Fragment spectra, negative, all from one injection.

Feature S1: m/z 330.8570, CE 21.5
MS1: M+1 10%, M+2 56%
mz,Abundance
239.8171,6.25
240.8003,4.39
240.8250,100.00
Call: Reads as inorganic or metal-containing ion. This scan alone may not settle the call. Estimated probability 0.78. Retention 2323 s.

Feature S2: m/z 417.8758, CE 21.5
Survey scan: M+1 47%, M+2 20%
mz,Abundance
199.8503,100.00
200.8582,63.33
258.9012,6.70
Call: Reads as inorganic or metal-containing ion. Estimated probability 0.80. Retention 2323 s.

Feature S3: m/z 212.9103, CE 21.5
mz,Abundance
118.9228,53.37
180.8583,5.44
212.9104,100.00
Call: Reads as inorganic or metal-containing ion. Estimated probability 0.80. Retention 2322 s.

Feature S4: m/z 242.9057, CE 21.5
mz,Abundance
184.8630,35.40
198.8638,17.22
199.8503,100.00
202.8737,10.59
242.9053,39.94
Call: Reads as inorganic or metal-containing ion. Estimated probability 0.80. Retention 2323 s.

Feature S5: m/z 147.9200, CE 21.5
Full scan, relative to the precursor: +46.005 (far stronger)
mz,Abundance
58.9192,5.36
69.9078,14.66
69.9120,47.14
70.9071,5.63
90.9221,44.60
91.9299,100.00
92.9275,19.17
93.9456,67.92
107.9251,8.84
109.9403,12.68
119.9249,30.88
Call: Reads as inorganic or metal-containing ion. Estimated probability 0.80. Retention 2322 s.

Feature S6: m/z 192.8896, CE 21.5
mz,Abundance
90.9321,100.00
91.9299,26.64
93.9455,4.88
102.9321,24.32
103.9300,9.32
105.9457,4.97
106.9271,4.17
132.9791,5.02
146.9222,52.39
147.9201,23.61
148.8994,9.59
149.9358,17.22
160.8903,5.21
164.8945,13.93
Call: Reads as inorganic or metal-containing ion. Estimated probability 0.80. The spectrum may be mixed. Retention 2323 s.

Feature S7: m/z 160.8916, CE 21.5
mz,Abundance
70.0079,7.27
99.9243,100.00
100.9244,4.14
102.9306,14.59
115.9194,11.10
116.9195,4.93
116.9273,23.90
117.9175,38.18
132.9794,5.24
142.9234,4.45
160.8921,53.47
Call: Reads as inorganic or metal-containing ion. Estimated probability 0.80. The spectrum may be mixed. Retention 2323 s.

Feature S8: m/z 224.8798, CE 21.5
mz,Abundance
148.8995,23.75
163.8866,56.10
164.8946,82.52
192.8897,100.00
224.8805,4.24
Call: Reads as inorganic or metal-containing ion. Estimated probability 0.80. Retention 2321 s.

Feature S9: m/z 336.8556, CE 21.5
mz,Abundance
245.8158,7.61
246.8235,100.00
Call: Reads as inorganic or metal-containing ion. This scan alone may not settle the call. Estimated probability 0.78. Retention 2321 s.

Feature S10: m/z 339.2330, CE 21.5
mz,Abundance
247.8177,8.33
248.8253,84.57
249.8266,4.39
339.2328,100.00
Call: The ion is C23H31O2-. This scan alone may not settle the call. The spectrum may be mixed. Retention 2322 s.

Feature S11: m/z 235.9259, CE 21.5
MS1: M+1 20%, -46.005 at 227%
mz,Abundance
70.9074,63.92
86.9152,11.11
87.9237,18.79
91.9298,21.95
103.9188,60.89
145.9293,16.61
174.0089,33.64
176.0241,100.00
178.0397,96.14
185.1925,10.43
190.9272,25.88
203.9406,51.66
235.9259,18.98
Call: Reads as inorganic or metal-containing ion. Estimated probability 0.80. Retention 2323 s.

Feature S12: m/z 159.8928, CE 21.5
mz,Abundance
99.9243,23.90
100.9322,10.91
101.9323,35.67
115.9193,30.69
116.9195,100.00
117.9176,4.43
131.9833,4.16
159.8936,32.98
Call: Reads as inorganic or metal-containing ion. Estimated probability 0.80. The spectrum may be mixed. Retention 2323 s.

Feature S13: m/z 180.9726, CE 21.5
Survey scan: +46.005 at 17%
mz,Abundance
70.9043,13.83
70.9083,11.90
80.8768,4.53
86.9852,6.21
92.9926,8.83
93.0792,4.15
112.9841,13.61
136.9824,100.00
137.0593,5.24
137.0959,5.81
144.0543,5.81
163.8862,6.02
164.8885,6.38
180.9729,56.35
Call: Reads as inorganic or metal-containing ion. Estimated probability 0.80. Retention 2322 s.

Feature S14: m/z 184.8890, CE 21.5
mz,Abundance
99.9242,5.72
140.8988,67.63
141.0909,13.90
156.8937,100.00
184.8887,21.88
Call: Reads as inorganic or metal-containing ion. Estimated probability 0.80. Retention 2321 s.

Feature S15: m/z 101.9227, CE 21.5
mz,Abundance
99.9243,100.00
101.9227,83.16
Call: Reads as inorganic or metal-containing ion. This scan alone may not settle the call. Estimated probability 0.78. The spectrum may be mixed. Retention 2322 s.

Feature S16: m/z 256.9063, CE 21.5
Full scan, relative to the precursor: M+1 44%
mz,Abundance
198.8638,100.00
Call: Reads as inorganic or metal-containing ion. This scan alone may not settle the call. Estimated probability 0.78. Retention 2322 s.

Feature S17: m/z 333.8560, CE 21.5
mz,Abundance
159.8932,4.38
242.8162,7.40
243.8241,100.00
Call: Reads as inorganic or metal-containing ion. This scan alone may not settle the call. Estimated probability 0.78. Retention 2321 s.

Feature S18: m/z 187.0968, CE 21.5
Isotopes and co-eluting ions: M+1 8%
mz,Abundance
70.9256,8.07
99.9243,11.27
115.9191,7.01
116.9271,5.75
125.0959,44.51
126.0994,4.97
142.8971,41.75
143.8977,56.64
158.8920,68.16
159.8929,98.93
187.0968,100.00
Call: Reads as inorganic or metal-containing ion. This scan alone may not settle the call. Estimated probability 0.78. Retention 2323 s.

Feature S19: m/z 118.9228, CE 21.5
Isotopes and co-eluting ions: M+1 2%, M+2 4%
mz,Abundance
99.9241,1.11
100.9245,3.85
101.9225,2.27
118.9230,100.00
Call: Reads as inorganic or metal-containing ion. Estimated probability 0.80. Retention 2324 s.

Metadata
Species: Solanum lycopersicum
Mass spectrometer: Thermo Q Exactive Plus Orbitrap
Method: C30 reversed phase, negative mode
Extract: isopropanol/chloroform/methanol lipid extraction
Treatment: hypoxia (48 h waterlogging)
Strain: Moneymaker
Material: roots
Sample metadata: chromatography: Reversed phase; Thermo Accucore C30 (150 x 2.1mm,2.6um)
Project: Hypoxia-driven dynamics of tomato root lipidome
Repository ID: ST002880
